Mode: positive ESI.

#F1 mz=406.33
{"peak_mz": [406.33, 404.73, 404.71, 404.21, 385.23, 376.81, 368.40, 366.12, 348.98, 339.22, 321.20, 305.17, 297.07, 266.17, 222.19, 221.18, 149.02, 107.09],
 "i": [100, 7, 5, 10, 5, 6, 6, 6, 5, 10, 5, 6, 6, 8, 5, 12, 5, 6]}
Ion formula probably C25H44NO3+. A better scan would help confirm this. It comes off at 565 s.

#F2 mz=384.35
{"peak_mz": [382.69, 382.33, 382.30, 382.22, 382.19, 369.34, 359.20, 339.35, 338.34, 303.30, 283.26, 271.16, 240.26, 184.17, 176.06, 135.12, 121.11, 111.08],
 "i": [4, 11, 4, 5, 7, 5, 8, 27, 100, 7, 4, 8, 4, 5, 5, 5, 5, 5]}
Ion formula probably C23H46NO3+. It comes off at 512 s.

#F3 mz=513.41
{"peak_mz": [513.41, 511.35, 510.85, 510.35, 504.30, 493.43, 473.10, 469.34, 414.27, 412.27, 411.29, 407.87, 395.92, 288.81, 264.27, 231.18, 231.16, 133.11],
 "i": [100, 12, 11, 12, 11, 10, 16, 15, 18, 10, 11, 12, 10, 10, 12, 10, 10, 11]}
Composition C28H58NaO6+; not identified further. Another ion of the same compound would help confirm this. It comes off at 519 s.

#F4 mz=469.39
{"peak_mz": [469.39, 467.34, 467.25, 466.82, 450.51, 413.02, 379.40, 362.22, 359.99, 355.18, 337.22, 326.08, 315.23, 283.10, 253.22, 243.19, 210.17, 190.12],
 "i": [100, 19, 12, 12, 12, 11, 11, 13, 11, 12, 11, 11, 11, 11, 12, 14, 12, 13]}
Ion formula probably C26H54NaO5+. Another ion of the same compound would help confirm this. It comes off at 518 s.

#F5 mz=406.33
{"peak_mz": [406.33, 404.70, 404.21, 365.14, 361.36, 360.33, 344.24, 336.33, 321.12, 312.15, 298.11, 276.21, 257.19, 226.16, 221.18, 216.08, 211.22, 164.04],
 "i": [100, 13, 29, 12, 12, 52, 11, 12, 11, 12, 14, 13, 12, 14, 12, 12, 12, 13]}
Ion formula probably C25H44NO3+. A better scan would help confirm this. It comes off at 560 s.

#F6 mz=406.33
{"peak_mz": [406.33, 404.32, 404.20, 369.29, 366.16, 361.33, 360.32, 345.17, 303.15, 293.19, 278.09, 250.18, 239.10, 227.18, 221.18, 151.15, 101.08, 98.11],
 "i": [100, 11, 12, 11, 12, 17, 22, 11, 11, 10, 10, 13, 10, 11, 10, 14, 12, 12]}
Ion formula probably C25H44NO3+. It comes off at 548 s.

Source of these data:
Source given for the study: Homo sapiens
Acquired on: maXis
Title: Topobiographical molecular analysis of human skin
